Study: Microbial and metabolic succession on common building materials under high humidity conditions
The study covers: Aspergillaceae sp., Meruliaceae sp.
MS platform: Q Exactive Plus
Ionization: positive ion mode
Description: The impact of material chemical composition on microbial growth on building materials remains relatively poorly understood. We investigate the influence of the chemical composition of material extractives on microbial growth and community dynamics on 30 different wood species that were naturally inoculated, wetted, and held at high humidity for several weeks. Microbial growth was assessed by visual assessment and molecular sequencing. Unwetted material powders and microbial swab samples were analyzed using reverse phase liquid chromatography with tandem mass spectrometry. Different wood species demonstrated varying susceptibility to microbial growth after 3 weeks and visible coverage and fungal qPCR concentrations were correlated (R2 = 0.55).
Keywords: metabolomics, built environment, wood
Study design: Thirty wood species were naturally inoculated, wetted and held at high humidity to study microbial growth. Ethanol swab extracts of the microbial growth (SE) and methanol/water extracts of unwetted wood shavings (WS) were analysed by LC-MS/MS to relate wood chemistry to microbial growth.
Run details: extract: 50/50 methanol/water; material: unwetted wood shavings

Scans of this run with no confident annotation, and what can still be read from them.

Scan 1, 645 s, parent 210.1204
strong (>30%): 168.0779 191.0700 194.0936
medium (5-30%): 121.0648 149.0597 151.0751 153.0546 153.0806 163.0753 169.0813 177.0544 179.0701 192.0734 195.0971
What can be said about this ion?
Likely formula C12H16O3 ([M+H]+, ion C12H17O3+). The selected precursor is its M+1 isotope peak.

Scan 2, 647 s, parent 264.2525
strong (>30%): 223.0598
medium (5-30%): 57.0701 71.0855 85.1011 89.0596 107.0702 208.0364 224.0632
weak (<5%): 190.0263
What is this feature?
The ion is C14H34NO3+. This scan alone may not settle the call. Some main peaks are unassigned, so the spectrum may be mixed.

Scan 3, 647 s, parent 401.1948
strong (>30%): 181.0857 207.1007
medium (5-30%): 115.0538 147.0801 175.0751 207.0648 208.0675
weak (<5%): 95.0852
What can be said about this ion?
Best ion formula, uncertain: C23H29O6+.
Peak formulas, by exact mass: 95.0852 C7H11+; 115.0538 C9H7+; 147.0801 C10H11O+; 175.0751 C11H11O2+; 181.0857 C10H13O3+; 207.0648 C11H11O4+; 207.1007 C12H15O3+

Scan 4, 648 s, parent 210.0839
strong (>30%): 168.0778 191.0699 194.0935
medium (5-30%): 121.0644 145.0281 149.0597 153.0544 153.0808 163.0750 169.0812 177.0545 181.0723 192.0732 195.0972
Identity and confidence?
[M+H]+ of C11H12O4; a weak lead is Sinapaldehyde, COc1cc(C=CC=O)cc(OC)c1O or something close to it. The selected precursor is its M+1 isotope peak.

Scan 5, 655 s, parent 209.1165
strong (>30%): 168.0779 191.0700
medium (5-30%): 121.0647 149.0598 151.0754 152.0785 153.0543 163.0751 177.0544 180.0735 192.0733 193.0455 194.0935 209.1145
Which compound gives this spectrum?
Likely formula C12H16O3 ([M+H]+, ion C12H17O3+).

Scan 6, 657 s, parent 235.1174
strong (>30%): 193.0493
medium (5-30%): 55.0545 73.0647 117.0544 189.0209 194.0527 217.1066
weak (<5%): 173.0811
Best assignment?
Likely formula C10H18O6 ([M+H]+, ion C10H19O6+). Some main peaks are unassigned, so the spectrum may be mixed.

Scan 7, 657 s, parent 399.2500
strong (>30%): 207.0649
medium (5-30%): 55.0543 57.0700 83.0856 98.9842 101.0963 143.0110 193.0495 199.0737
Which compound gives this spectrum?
The ion is C18H40O7P+.

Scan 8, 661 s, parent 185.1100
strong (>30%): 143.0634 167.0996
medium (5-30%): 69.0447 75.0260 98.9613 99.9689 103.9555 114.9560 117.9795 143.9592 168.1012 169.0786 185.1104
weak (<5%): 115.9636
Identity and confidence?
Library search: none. No formula scored well. Precursor loses H2O to 167.0996, C3H6 to 143.0634. Small ions: 69.0447 C3H5N2+.

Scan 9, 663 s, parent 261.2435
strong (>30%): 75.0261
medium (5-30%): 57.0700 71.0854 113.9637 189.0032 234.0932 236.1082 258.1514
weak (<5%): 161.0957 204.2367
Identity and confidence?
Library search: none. No formula scored well. Small ions: 71.0854 C5H11+, 57.0700 C4H9+.

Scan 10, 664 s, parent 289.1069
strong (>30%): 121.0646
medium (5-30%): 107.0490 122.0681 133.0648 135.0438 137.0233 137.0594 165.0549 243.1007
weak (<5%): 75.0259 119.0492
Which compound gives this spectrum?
[M+H]+ of C16H16O5; a weak lead is 2',4',alpha-Trihydroxy-4-methoxydihydrochalcone, COc1ccc(CC(O)C(=O)c2ccc(O)cc2O)cc1 or something close to it.
Possible structures for C16H16O5 [M+H]+ (probability): 2',4',alpha-Trihydroxy-4-methoxydihydrochalcone, COc1ccc(CC(O)C(=O)c2ccc(O)cc2O)cc1 (0.42); something else (0.58)
Peak formulas, by exact mass: 107.0490 C7H7O+; 119.0492 C8H7O+; 121.0646 C8H9O+; 133.0648 C9H9O+; 135.0438 C8H7O2+; 137.0233 C7H5O3+; 137.0594 C8H9O2+; 165.0549 C9H9O3+; 243.1007 C15H15O3+ (CH2O2 lost)

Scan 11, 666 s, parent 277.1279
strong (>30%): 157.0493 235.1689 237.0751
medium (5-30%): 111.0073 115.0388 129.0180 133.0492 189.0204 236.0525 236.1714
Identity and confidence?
Tentatively Triethyl citrate, CCOC(=O)CC(O)(CC(=O)OCC)C(=O)OCC (C12H20O7, [M+H]+). Likely class: Carboxylic acids and derivatives.
Possible structures for C12H20O7 [M+H]+ (probability): Triethyl citrate, CCOC(=O)CC(O)(CC(=O)OCC)C(=O)OCC (0.70); CCOC(=O)CC(O)(CC(=O)OCC(C)C)C(=O)O (0.07); something else (0.23)
Peak formulas, by exact mass: 111.0073 C5H3O3+; 115.0388 C5H7O3+; 129.0180 C5H5O4+; 133.0492 C5H9O4+; 157.0493 C7H9O4+

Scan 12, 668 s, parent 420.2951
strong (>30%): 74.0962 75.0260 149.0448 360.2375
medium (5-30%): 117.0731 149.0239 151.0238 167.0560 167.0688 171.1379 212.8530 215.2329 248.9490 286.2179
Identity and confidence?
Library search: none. Ranked ion formulas (unconfirmed): C22H46NO2S2+ (76% of fragment height). The first would be C22H45NO2S2 as [M+H]+. If C22H46NO2S2+: assigned ions: 360.2375 C19H38NOS2+, 286.2179 C16H32NOS+, 171.1379 C10H19O2+, 167.0560 C6H15OS2+, 151.0238 C5H11OS2+, 149.0448 C6H13S2+, 117.0731 C6H13S+, 75.0260 C3H7S+, 74.0962 C4H12N+.

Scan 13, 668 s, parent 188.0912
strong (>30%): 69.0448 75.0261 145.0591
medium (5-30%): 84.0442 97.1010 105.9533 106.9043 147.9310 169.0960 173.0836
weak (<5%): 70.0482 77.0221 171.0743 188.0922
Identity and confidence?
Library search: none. No formula scored well. Small ions: 84.0442 C4H6NO+, 69.0448 C3H5N2+.

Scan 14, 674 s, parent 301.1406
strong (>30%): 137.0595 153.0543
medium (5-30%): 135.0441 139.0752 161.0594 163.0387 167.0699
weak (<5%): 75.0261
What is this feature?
Best ion formula, uncertain: C16H22NaO4+.
Peak formulas, by exact mass: 135.0441 C8H7O2+; 137.0595 C8H9O2+; 139.0752 C8H11O2+; 153.0543 C8H9O3+; 161.0594 C10H9O2+; 163.0387 C9H7O3+; 167.0699 C9H11O3+

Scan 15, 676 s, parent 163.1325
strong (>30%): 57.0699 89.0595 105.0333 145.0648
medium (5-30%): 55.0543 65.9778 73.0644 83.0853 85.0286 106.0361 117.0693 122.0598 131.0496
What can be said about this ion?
Likely formula C8H18O3 ([M+H]+, ion C8H19O3+).
